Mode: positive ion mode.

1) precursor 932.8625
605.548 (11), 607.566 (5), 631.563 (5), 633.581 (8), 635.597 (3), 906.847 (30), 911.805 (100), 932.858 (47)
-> Composition C59H114NO6+; not identified further. Some main peaks are unassigned, so the spectrum may be mixed. Observed at 11.0 min.

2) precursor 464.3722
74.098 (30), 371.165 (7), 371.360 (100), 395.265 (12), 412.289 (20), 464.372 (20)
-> Tentative composition C28H50NO4+. A better scan would help confirm this. Some main peaks are unassigned, so the spectrum may be mixed. Observed at 11.1 min.

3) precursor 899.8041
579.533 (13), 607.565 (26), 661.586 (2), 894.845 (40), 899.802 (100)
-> Tentative composition C56H108NaO6+. Observed at 11.1 min.

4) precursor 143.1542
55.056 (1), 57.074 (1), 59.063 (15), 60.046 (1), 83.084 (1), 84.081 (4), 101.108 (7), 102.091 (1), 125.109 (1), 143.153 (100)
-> Tentative composition C8H19N2+. This ion alone may not settle the call. Observed at 11.1 min.

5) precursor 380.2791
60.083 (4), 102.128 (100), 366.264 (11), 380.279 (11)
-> Tentative composition C22H38NO4+. A better scan would help confirm this. Estimated probability 0.67. Observed at 11.2 min.
Annotated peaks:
  102.128 = C6H16N+
  366.264 = C21H36NO4+ loss of CH2
  380.279 = C22H38NO4+ (precursor)

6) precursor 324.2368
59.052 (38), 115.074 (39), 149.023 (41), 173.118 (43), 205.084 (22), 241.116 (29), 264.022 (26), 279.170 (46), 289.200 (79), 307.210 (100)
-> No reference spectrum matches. Formula: undetermined. Mass differences fit NH3 to 307.210, H2O + NH3 to 289.200. Observed at 11.2 min.

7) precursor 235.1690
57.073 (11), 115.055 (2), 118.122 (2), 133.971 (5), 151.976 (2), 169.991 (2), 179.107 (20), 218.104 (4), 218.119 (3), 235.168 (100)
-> Ion C15H23O2+, likely [M+H]+ of C15H22O2; structure open. Observed at 11.3 min.

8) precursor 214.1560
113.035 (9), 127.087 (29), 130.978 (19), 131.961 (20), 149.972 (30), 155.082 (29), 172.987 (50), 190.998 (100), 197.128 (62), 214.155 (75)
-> Tentative composition C10H20N3O2+. This spectrum alone may not be enough to confirm it. Some main peaks are unassigned, so the spectrum may be mixed. Observed at 12.0 min.

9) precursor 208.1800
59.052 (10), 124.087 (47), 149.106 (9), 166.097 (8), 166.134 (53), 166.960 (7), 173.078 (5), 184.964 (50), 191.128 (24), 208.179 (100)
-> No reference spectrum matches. Formula: undetermined. Mass differences fit C3H6 to 166.134, C3H9N to 149.106. By mass alone: 166.134 C9H16N3+. Observed at 12.2 min.

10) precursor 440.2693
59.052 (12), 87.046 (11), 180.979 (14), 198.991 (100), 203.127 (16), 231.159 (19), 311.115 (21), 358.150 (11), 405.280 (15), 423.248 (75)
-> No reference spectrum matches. Formula: undetermined. Observed at 12.3 min.

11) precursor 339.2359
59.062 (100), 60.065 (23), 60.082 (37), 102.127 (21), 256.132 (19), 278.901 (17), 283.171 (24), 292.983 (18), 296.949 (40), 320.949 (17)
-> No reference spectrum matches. Formula: undetermined. By mass alone: 102.127 C6H16N+. Observed at 12.4 min.

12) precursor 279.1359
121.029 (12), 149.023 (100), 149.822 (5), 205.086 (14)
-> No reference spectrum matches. Candidate ion formulas, none certain: C12H24O5P+ 0.25. Observed at 12.5 min.

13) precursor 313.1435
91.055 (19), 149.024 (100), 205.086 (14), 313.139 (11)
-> Likely Benzyl butyl phthalate, CCCCOC(=O)c1ccccc1C(=O)OCc1ccccc1 or a close isomer (C19H20O4, [M+H]+). Likely class: Benzene and substituted derivatives. Estimated probability 0.81. Observed at 12.6 min.
Candidates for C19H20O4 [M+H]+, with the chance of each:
  Benzyl butyl phthalate, CCCCOC(=O)c1ccccc1C(=O)OCc1ccccc1, p=0.45
  something else, p=0.55
Annotated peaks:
  149.024 = C8H5O3+ loss of C11H16O
  205.086 = C12H13O3+ loss of C7H8O

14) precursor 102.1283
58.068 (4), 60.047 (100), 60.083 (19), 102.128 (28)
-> Tentative composition C6H16N+. Some main peaks are unassigned, so the spectrum may be mixed. Observed at 15.9 min.

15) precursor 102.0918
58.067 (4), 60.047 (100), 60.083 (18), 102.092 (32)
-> Tentative composition C5H12NO+. Some main peaks are unassigned, so the spectrum may be mixed. Observed at 16.1 min.

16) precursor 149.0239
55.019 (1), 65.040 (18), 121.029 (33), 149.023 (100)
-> Tentative composition C8H5O3+. A better scan would help confirm this. Observed at 16.4 min.

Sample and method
Organism: Mus musculus
Material: retinal tissue
Time: 1 year old
Genotype: Abca1/Abcg1 double knockout, rod specific
Data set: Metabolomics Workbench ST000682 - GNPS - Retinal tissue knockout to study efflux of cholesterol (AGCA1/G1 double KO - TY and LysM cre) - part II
